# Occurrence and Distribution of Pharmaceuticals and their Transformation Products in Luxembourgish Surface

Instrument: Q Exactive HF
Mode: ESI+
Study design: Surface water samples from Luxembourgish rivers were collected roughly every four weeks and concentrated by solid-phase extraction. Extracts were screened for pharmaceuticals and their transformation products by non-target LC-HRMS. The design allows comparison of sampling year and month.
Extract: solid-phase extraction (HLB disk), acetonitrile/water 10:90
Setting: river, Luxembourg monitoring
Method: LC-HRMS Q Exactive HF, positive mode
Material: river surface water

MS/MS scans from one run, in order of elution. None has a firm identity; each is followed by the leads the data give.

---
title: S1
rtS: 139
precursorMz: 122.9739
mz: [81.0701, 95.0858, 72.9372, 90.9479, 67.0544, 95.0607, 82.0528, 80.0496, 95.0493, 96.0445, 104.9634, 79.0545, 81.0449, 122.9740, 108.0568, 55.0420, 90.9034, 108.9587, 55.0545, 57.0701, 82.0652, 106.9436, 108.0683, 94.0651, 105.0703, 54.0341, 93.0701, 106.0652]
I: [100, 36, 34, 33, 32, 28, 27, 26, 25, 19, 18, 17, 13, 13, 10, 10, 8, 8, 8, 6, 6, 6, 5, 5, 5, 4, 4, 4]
Losses from the precursor: H2O to 104.9634, CH4O to 90.9479.

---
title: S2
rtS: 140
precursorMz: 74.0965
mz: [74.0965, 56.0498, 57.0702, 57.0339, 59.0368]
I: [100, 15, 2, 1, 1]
Ion formula probably C4H12N+.

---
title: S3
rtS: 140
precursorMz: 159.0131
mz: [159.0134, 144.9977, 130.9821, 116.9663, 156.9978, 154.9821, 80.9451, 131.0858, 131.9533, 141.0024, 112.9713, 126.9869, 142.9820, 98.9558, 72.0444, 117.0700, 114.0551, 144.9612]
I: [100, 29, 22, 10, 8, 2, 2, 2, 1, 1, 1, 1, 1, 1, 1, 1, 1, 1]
Losses from the precursor: C2H4 to 130.9821, C3H6 to 116.9663.

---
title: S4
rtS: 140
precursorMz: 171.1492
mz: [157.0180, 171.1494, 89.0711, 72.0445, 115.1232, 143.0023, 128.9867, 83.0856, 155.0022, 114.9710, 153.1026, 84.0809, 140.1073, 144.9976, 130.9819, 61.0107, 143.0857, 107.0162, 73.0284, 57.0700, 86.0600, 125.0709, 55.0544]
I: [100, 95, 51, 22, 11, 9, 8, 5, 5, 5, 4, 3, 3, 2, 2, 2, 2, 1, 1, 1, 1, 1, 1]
Ion formula probably C9H19N2O+.

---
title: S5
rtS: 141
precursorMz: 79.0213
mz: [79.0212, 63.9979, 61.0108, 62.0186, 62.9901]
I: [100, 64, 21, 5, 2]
label: ["C2H7OS+ precursor", null, "C2H5S+ (loss of H2O)", null, null]
Dimethyl sulfoxide, C[S+](C)[O-]; C2H6OS, [M+H]+. No standard was run.
Candidates for C2H6OS [M+H]+, with the chance of each: Dimethyl sulfoxide, C[S+](C)[O-] (90%); not listed (10%)

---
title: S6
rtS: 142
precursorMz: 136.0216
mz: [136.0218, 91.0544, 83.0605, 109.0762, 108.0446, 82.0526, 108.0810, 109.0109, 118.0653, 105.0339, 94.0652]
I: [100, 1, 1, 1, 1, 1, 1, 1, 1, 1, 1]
Ion formula probably C7H6NS+.

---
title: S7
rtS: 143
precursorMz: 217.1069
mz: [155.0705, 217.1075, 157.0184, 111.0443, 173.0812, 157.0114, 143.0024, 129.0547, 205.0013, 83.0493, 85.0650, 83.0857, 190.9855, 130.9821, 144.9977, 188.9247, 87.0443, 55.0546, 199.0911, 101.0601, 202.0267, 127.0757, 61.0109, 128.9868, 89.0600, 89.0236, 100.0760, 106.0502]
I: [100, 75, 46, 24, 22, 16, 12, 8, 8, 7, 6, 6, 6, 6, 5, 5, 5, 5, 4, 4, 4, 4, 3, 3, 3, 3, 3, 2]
label: ["C8H11O3+ (loss of C2H6O2)", "C10H17O5+ precursor", null, "C6H7O2+", "C8H13O4+ (loss of C2H4O)", null, null, "C6H9O3+ (loss of C4H8O2)", null, "C5H7O+", "C5H9O+", "C6H11+", null, null, null, null, "C4H7O2+", "C4H7+", null, "C5H9O2+", null, "C7H11O2+ (loss of C3H6O3)", null, null, null, null, null, null]
Likely formula C10H16O5 ([M+H]+, ion C10H17O5+). A better scan would help confirm this.
Candidates, with the chance of each: Lactone G (AA-DEG), O=C1CCCCC(=O)OCCOCCO1 as [M+H]+ (17%); bis(2-hydroxyethyl) hexanedioate, O=C(CCCCC(=O)OCCO)OCCO as [M+H-H2O]+ (5%); not listed (78%)

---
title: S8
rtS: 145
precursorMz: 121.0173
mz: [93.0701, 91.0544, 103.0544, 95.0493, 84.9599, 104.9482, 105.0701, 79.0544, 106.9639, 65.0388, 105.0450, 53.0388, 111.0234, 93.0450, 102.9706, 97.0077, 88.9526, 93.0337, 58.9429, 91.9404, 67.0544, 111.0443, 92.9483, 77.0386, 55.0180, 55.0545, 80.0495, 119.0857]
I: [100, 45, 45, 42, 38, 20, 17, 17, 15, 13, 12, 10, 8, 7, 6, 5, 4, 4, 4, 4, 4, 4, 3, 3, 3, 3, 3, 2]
No annotation.

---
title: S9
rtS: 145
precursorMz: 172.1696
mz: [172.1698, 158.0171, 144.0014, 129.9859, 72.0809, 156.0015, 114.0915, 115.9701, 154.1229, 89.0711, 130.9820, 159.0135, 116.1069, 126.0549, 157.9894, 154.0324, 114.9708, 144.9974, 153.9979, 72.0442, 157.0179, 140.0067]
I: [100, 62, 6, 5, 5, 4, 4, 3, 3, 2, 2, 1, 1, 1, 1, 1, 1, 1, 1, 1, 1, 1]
Ion formula probably C10H22NO+.

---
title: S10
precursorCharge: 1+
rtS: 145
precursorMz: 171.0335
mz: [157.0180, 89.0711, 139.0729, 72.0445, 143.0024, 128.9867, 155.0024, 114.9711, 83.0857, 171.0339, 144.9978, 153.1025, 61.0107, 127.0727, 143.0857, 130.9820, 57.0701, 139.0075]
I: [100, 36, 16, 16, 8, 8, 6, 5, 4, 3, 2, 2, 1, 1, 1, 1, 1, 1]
Probably not a sample metabolite as such: calcium adduct ion, CaC7H10NNa+.

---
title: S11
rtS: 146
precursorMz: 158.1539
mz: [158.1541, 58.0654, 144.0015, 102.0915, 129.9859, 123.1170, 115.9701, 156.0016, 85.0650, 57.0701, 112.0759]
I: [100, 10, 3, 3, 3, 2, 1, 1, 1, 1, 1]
label: ["C9H20NO+ precursor", "C3H8N+", null, "C5H12NO+ (loss of C4H8)", null, "C9H15+ (loss of H2O + NH3)", null, null, "C5H9O+ (loss of C4H11N)", "C4H9+", null]
Tentatively 2,2,6,6-Tetramethyl-4-piperidinol, CC1(C)CC(O)CC(C)(C)N1 (C9H19NO, [M+H]+).
Candidates for C9H19NO [M+H]+, with the chance of each: 2,2,6,6-Tetramethyl-4-piperidinol, CC1(C)CC(O)CC(C)(C)N1 (64%); 6-ethyl-2,2-dimethylpiperidin-4-ol, CCC1CC(O)CC(C)(C)N1 (5%); not listed (31%)

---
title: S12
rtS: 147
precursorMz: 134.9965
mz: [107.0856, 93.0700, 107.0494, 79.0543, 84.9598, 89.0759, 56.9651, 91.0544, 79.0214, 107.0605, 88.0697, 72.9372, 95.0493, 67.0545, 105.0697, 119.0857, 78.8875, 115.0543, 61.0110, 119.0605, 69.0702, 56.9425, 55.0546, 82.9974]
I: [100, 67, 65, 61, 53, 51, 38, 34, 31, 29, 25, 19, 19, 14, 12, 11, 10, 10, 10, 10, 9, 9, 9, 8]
No annotation.

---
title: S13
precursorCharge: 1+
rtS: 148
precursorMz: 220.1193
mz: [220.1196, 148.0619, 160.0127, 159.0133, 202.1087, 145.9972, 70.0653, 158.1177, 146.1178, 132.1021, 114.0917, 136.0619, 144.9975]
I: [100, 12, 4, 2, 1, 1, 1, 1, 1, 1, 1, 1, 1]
label: ["C10H14N5O+ precursor", "C6H6N5+ (loss of C4H8O)", null, null, "C10H12N5+ (loss of H2O)", null, "C4H8N+", null, null, null, "C6H12NO+", "C5H6N5+ (loss of C5H8O)", null]
Tentatively Zeatin, CC(=CCNc1nc[nH]c2ncnc1-2)CO (C10H13N5O, [M+H]+). Likely class: Imidazopyrimidines.
Candidates for C10H13N5O [M+H]+, with the chance of each: Zeatin, CC(=CCNc1nc[nH]c2ncnc1-2)CO (53%); 3-ethyl-1-(7H-purin-6-yl)azetidin-3-ol, CCC1(O)CN(c2ncnc3nc[nH]c23)C1 (8%); not listed (39%)

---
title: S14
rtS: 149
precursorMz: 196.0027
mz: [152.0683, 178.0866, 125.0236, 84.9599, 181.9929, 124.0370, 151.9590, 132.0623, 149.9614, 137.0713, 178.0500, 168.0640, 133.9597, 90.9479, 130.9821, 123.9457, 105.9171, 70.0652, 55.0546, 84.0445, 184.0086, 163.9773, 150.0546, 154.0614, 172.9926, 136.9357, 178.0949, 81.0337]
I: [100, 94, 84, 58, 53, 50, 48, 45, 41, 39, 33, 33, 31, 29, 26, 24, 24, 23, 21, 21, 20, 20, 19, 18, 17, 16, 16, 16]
Reads as inorganic or metal-containing ion. A better scan would help confirm this.

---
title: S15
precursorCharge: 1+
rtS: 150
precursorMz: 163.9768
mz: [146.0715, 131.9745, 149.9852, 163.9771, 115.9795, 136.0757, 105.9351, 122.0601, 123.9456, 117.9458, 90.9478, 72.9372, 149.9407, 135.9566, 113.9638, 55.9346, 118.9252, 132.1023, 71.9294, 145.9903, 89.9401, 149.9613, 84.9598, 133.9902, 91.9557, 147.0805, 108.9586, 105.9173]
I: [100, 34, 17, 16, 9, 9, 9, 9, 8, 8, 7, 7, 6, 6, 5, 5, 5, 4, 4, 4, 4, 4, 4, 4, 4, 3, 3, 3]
Reads as inorganic or metal-containing ion.
